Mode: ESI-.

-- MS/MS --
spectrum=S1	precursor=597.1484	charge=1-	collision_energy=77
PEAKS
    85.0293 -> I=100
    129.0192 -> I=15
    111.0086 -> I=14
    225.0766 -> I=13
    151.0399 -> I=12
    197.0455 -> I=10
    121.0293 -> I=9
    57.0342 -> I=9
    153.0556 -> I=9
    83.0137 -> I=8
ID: Low-mass fragments fit 153.0556 C8H9O3-, 129.0192 C5H5O4-, 111.0086 C5H3O3-, 85.0293 C4H5O2-, 83.0137 C4H3O2-, 57.0342 C3H5O-. No formula scored well. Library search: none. Elutes at 9.3 min.

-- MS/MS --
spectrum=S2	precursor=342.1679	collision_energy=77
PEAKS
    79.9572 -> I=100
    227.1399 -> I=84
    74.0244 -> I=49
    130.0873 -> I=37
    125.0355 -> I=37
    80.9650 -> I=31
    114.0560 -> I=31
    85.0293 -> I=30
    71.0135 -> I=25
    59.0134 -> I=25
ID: Low-mass fragments fit 130.0873 C6H12NO2-, 125.0355 C5H5N2O2-, 114.0560 C5H8NO2-, 85.0293 C4H5O2-, 74.0244 C2H4NO2-, 71.0135 C3H3O2-, 59.0134 C2H3O2-. Commonly read as 74.0244 (glycinate), though other structures fit. No formula scored well. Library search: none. The spectrum may be mixed. Elutes at 9.7 min.

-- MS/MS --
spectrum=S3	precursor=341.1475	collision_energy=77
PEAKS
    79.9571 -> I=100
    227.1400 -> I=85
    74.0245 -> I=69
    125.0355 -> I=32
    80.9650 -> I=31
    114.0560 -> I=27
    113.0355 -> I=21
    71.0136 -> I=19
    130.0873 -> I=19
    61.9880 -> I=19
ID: Low-mass fragments fit 130.0873 C6H12NO2-, 125.0355 C5H5N2O2-, 114.0560 C5H8NO2-, 113.0355 C4H5N2O2-, 74.0245 C2H4NO2-, 71.0136 C3H3O2-. Commonly read as 74.0245 (glycinate), though other structures fit. No formula scored well. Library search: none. The spectrum may be mixed. Elutes at 9.6 min.

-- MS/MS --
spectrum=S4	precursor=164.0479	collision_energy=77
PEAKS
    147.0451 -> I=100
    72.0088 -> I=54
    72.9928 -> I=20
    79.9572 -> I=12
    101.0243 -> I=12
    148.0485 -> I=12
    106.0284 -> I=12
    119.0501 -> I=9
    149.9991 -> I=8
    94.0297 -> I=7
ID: Low-mass fragments fit 94.0297 C5H4NO-, 72.0088 C2H2NO2-. Ranked ion formulas (unconfirmed): C5H11NO3P- (60% of fragment height); C6H11ClNO2- (41% of fragment height). If right, neutral C5H12NO3P, [M-H]-. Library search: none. The spectrum may be mixed. Elutes at 9.7 min.

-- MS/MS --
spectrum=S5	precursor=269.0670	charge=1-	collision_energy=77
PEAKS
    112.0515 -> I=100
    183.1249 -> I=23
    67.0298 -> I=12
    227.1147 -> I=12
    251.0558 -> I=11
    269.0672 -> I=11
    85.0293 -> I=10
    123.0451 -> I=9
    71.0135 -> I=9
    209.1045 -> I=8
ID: Low-mass fragments fit 123.0451 C7H7O2-, 112.0515 C4H6N3O-, 85.0293 C4H5O2-, 71.0135 C3H3O2-, 67.0298 C3H3N2-. No formula scored well. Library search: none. The spectrum may be mixed. Elutes at 9.3 min.

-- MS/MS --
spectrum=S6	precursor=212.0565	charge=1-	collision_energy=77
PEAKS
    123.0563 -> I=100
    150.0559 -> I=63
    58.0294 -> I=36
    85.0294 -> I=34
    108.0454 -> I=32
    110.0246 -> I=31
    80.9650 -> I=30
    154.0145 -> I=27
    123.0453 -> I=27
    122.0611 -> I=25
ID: C9H10NO5-; most likely C9H11NO5 as [M-H]-. No structure assigned. Confidence 0.75. Elutes at 9.4 min.
Ranked candidates for C9H11NO5 [M-H]-: O=C(O)CC1C(=CCO)OC2CC(=O)N21: 0.06; CC1(C(=O)O)C(=CCO)OC2CC(=O)N21: 0.05; CC12CC(=O)N1C(C(=O)O)C(=CCO)O2: 0.05; cetoniacytone A, CC(=O)NC1=CC(=O)C2(CO)OC2C1O: 0.04; CC(CO)=C1OC2CC(=O)N2C1C(=O)O: 0.04; something else: 0.76
Assigned peaks: 154.0145 C6H4NO4- (C3H6O lost); 150.0559 C8H8NO2- (CH2O3 lost); 123.0453 C7H7O2- (C2H3NO3 lost); 122.0611 C7H8NO- (C2H2O4 lost); 110.0246 C5H4NO2- (C4H6O3 lost); 108.0454 C6H6NO- (C3H4O4 lost); 85.0294 C4H5O2- (C5H5NO3 lost); 58.0294 C2H4NO- (C7H6O4 lost)

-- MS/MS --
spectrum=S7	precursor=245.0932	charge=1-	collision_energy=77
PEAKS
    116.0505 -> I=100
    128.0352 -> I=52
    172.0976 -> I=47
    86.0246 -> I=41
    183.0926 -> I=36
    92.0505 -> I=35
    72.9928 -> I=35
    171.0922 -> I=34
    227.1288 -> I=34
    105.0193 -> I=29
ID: Losses from the precursor: C2H2O3 to 171.0922, C5H7NO3 to 116.0505. Low-mass fragments fit 171.0922 C11H11N2-, 116.0505 C8H6N-, 92.0505 C6H6N-, 86.0246 C3H4NO2-, 72.9928 C2HO3-. No formula scored well. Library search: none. The spectrum may be mixed. Elutes at 9.7 min.

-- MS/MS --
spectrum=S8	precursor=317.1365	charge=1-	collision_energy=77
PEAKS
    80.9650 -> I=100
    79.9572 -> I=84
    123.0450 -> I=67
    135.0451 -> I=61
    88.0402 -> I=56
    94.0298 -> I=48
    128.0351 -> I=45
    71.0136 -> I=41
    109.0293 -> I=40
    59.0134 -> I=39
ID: Low-mass fragments fit 128.0351 C5H6NO3-, 123.0450 C7H7O2-, 109.0293 C6H5O2-, 94.0298 C5H4NO-, 88.0402 C3H6NO2-, 71.0136 C3H3O2-, 59.0134 C2H3O2-. No formula scored well. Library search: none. The spectrum may be mixed. Elutes at 9.7 min.

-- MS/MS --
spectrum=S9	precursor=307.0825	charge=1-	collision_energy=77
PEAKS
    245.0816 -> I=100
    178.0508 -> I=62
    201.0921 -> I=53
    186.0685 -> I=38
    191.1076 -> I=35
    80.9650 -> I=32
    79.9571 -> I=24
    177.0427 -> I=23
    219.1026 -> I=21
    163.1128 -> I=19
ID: No formula scored well. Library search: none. Elutes at 9.5 min.

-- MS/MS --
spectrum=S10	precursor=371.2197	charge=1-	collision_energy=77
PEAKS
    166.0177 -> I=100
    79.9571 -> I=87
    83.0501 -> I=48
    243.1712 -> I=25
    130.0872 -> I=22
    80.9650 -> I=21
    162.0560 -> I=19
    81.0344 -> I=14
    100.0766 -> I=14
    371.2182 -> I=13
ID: Low-mass fragments fit 130.0872 C6H12NO2-, 100.0766 C5H10NO-, 83.0501 C5H7O-, 81.0344 C5H5O-. No formula scored well. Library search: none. The spectrum may be mixed. Elutes at 9.4 min.

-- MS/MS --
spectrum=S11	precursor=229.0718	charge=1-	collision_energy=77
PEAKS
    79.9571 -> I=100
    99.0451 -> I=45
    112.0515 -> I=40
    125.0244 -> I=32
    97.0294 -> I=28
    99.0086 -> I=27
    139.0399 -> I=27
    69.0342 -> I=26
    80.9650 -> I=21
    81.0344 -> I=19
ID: Best ion formula, uncertain: C10H13O6-. Confidence 0.82. The spectrum may be mixed. Elutes at 9.7 min.
Assigned peaks: 139.0399 C7H7O3- (C3H6O3 lost); 125.0244 C6H5O3- (C4H8O3 lost); 99.0451 C5H7O2- (C5H6O4 lost); 99.0086 C4H3O3- (C6H10O3 lost); 97.0294 C5H5O2- (C5H8O4 lost); 81.0344 C5H5O- (C5H8O5 lost); 69.0342 C4H5O- (C6H8O5 lost)

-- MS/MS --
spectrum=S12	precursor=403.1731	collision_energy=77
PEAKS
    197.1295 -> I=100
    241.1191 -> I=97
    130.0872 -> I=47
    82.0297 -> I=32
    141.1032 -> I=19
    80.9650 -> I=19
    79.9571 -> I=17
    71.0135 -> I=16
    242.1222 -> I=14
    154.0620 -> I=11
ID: Losses from the precursor: C6H10O5 to 241.1191. Low-mass fragments fit 154.0620 C6H8N3O2-, 141.1032 C7H13N2O-, 130.0872 C6H12NO2-, 82.0297 C4H4NO-, 71.0135 C3H3O2-. Ranked ion formulas (unconfirmed): C18H31N2O4S2- (92% of fragment height). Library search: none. Elutes at 9.5 min.

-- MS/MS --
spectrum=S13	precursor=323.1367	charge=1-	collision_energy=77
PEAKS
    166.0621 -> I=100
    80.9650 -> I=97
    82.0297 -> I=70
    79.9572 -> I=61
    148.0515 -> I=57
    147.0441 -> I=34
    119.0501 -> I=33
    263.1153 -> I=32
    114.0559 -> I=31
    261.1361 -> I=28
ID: Losses from the precursor: C2H4O2 to 263.1153. Low-mass fragments fit 114.0559 C5H8NO2-, 82.0297 C4H4NO-. No formula scored well. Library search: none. Elutes at 9.4 min.

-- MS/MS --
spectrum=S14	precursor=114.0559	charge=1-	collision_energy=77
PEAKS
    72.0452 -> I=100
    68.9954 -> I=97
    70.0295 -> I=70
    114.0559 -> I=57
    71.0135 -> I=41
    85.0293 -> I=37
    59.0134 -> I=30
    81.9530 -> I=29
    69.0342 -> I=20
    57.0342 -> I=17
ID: C5H8NO2-; most likely C5H9NO2 as [M-H]-. No structure assigned. Confidence 0.80. Elutes at 9.3 min.
Assigned peaks: 114.0559 precursor; 85.0293 C4H5O2- (CH3N lost); 72.0452 C3H6NO- (C2H2O lost); 71.0135 C3H3O2- (C2H5N lost); 70.0295 C3H4NO- (C2H4O lost); 69.0342 C4H5O- (CH3NO lost); 59.0134 C2H3O2- (C3H5N lost); 57.0342 C3H5O- (C2H3NO lost)

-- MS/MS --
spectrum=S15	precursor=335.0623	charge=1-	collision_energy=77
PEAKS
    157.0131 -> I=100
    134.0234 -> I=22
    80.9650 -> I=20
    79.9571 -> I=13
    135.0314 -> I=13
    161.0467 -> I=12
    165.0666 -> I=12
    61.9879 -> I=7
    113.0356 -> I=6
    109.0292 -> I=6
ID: Low-mass fragments fit 113.0356 C4H5N2O2-, 109.0292 C6H5O2-. No formula scored well. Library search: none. The spectrum may be mixed. Elutes at 9.3 min.

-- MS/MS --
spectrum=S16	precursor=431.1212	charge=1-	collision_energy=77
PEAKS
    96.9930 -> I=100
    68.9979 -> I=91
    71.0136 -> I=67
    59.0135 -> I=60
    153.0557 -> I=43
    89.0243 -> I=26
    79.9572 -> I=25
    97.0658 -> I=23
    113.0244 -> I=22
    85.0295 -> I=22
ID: Ranked ion formulas (unconfirmed): C20H23N4O3S2- (100% of fragment height); C15H27O12S- (93% of fragment height); C19H19N4O8- (91% of fragment height). If right, neutral C20H24N4O3S2, [M-H]-. Assuming C20H23N4O3S2-: assigned ions: 153.0557 C8H9O3-, 113.0244 C5H5O3-, 97.0658 C6H9O-, 96.9930 C4HO3-, 89.0243 C3H5O3-, 85.0295 C4H5O2-, 71.0136 C3H3O2-, 68.9979 C3HO2-, 59.0135 C2H3O2-. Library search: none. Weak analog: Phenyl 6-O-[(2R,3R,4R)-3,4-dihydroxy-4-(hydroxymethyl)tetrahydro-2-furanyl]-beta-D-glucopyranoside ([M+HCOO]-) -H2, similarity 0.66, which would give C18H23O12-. Elutes at 9.3 min.

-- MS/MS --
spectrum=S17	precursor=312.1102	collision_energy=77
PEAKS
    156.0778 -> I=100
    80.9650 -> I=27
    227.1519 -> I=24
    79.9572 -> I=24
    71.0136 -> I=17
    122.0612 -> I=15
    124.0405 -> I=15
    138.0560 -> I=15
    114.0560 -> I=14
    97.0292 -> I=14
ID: Low-mass fragments fit 156.0778 C6H10N3O2-, 138.0560 C7H8NO2-, 124.0405 C6H6NO2-, 122.0612 C7H8NO-, 114.0560 C5H8NO2-, 97.0292 C5H5O2-, 71.0136 C3H3O2-. Ranked ion formulas (unconfirmed): C15H14N5O3- (78% of fragment height). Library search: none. Elutes at 9.6 min.

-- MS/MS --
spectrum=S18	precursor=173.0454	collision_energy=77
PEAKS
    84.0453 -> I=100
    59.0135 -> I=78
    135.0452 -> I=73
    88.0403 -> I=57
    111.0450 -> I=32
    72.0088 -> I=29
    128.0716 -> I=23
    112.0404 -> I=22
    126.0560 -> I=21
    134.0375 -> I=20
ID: Ion formula C7H9O5-; adduct and structure open. Much of the strong signal is not assigned to this ion. The spectrum may be mixed. Elutes at 9.3 min.

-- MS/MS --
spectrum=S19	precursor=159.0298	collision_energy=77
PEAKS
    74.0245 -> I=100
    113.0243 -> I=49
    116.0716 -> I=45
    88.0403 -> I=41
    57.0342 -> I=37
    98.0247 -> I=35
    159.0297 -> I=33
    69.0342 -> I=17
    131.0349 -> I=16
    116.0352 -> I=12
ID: Ion formula C6H7O5-; adduct and structure open. Much of the strong signal is not assigned to this ion. Elutes at 9.4 min.

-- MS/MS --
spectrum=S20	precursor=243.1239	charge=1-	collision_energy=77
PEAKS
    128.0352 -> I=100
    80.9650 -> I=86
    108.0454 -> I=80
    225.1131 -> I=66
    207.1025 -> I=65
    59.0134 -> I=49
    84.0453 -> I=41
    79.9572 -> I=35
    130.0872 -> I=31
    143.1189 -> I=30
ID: Best ion formula, uncertain: C12H19O5-. Much of the strong signal is not assigned to this ion. Elutes at 9.5 min.

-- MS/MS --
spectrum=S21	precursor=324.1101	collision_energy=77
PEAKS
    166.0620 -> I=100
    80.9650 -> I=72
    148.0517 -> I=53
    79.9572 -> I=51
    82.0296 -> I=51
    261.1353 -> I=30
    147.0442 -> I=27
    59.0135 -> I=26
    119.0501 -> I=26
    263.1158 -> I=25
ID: Low-mass fragments fit 82.0296 C4H4NO-, 59.0135 C2H3O2-. No formula scored well. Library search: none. The spectrum may be mixed. Elutes at 9.4 min.

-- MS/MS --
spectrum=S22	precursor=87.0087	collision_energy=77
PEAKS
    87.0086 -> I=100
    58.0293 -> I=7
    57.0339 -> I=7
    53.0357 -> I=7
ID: Best ion formula, uncertain: C3H3O3-. Elutes at 9.3 min.

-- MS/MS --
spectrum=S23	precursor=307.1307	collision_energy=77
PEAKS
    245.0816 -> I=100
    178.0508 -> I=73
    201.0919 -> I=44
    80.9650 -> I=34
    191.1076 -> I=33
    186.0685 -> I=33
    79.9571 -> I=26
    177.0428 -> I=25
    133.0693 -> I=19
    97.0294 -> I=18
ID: Low-mass fragments fit 97.0294 C5H5O2-. Ranked ion formulas (unconfirmed): C15H19N2O5- (77% of fragment height). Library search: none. The spectrum may be mixed. Elutes at 9.5 min.

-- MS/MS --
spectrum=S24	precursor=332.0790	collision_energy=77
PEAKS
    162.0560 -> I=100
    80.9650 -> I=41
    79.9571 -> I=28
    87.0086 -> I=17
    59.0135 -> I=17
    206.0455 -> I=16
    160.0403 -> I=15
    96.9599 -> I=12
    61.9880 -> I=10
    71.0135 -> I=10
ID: Low-mass fragments fit 87.0086 C3H3O3-, 71.0135 C3H3O2-, 59.0135 C2H3O2-. No formula scored well. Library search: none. Elutes at 9.3 min.

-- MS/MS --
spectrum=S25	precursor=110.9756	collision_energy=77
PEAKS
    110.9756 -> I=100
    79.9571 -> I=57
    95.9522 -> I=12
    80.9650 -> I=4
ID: [M-H]- of CH4O4S, probably Methyl bisulfate, COS(=O)(=O)O. Confidence 0.81. Elutes at 9.3 min.
Ranked candidates for CH4O4S [M-H]-: Methyl bisulfate, COS(=O)(=O)O: 0.81; something else: 0.19
Assigned peaks: 110.9756 precursor; 80.9650 HO3S- (CH2O lost)

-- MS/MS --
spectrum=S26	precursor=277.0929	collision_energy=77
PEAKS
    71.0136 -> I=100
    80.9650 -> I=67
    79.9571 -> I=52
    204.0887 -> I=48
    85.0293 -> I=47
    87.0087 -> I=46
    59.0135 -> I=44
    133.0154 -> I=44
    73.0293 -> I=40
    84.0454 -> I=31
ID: Ion formula C11H17O8-; adduct and structure open. Elutes at 9.6 min.

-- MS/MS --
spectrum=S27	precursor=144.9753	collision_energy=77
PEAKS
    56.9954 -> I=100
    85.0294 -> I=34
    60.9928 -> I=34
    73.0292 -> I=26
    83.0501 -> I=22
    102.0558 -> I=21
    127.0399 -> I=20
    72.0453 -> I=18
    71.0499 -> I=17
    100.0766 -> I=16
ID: No formula scored well. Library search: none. Elutes at 9.3 min.

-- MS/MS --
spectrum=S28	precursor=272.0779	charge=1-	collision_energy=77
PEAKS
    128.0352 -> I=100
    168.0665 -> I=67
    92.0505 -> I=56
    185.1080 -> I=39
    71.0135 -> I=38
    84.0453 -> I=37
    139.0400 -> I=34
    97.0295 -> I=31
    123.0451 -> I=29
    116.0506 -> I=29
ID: Best ion formula, uncertain: C11H14NO7-. Confidence 0.79. Elutes at 9.6 min.
Assigned peaks: 168.0665 C8H10NO3- (C3H4O4 lost); 139.0400 C7H7O3- (C4H7NO4 lost); 128.0352 C5H6NO3- (C6H8O4 lost); 123.0451 C7H7O2- (C4H7NO5 lost); 116.0506 C8H6N- (C3H8O7 lost); 97.0295 C5H5O2- (C6H9NO5 lost); 92.0505 C6H6N- (C5H8O7 lost); 84.0453 C4H6NO- (C7H8O6 lost); 71.0135 C3H3O2-

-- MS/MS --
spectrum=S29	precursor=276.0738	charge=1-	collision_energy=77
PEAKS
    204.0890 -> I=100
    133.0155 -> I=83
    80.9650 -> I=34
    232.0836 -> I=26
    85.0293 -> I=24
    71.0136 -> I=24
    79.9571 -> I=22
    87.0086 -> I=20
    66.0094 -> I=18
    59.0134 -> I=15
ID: Losses from the precursor: CO2 to 232.0836. Low-mass fragments fit 87.0086 C3H3O3-, 85.0293 C4H5O2-, 71.0136 C3H3O2-, 59.0134 C2H3O2-. Ranked ion formulas (unconfirmed): C11H18NO3S2- (84% of fragment height). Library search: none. Elutes at 9.3 min.

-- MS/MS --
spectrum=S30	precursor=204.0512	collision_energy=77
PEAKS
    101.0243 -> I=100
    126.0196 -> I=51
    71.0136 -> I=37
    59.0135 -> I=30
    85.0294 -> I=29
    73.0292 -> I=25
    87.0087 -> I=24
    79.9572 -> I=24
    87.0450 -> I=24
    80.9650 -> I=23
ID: Best ion formula, uncertain: C7H10NO6-. Confidence 0.84. Elutes at 9.4 min.
Ranked candidates for C7H11NO6 [M-H]-: O=C1NC2OC(C(O)CO)C(O)C2O1: 0.16; O=C1NC2OC(CO)C(O)C(O)C2O1: 0.14; something else: 0.70
Assigned peaks: 126.0196 C5H4NO3- (C2H6O3 lost); 101.0243 C4H5O3- (C3H5NO3 lost); 87.0450 C4H7O2- (C3H3NO4 lost); 87.0087 C3H3O3- (C4H7NO3 lost); 85.0294 C4H5O2- (C3H5NO4 lost); 73.0292 C3H5O2- (C4H5NO4 lost); 71.0136 C3H3O2- (C4H7NO4 lost); 59.0135 C2H3O2- (C5H7NO4 lost)

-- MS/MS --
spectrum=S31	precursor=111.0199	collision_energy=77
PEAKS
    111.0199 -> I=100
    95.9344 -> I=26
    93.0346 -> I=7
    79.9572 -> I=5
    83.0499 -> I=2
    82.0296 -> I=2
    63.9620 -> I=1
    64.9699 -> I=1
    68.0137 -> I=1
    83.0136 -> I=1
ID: Reads as inorganic or metal-containing ion. Confidence 0.80. Elutes at 9.7 min.

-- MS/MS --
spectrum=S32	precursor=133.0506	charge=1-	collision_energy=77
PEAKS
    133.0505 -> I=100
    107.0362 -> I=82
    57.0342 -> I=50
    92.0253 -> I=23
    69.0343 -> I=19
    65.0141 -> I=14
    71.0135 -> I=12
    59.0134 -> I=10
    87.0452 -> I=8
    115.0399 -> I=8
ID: Ion formula C5H9O4-; adduct and structure open. Elutes at 9.4 min.

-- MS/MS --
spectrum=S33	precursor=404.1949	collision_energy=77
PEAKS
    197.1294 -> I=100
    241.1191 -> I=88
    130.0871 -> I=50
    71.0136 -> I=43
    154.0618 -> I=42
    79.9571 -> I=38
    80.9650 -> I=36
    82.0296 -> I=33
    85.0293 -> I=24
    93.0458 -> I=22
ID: Low-mass fragments fit 154.0618 C6H8N3O2-, 130.0871 C6H12NO2-, 93.0458 C5H5N2-, 85.0293 C4H5O2-, 82.0296 C4H4NO-, 71.0136 C3H3O2-. Ranked ion formulas (unconfirmed): C17H31N3O6P- (85% of fragment height). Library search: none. Elutes at 9.4 min.

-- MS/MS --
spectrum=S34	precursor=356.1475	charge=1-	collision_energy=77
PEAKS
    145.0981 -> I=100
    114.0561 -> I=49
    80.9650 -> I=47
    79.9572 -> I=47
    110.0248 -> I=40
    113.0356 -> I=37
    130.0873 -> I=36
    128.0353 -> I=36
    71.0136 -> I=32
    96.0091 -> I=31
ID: Low-mass fragments fit 145.0981 C6H13N2O2-, 130.0873 C6H12NO2-, 128.0353 C5H6NO3-, 114.0561 C5H8NO2-, 113.0356 C4H5N2O2-, 110.0248 C5H4NO2-, 96.0091 C4H2NO2-, 71.0136 C3H3O2-. No formula scored well. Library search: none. The spectrum may be mixed. Elutes at 9.5 min.

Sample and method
Study organism: Mus musculus
Mass spectrometer: Thermo Q Exactive Orbitrap
Study design: Germ-free NOD mice were colonized with stool microbiota from human trial participants who did or did not respond to short-chain fatty acid biotherapy. Stool metabolomes of the pups were compared between mice receiving responder and non-responder microbiota.
Run details: chromatography: HILIC; Merck SeQuant ZIC-pHILIC (150 x 2.1mm,5um); material: Feces
Data set: Human to mouse microbiota transfer model demonstrates disease-modifying effects of the short-chain fatty acid biotherapy modified microbiota
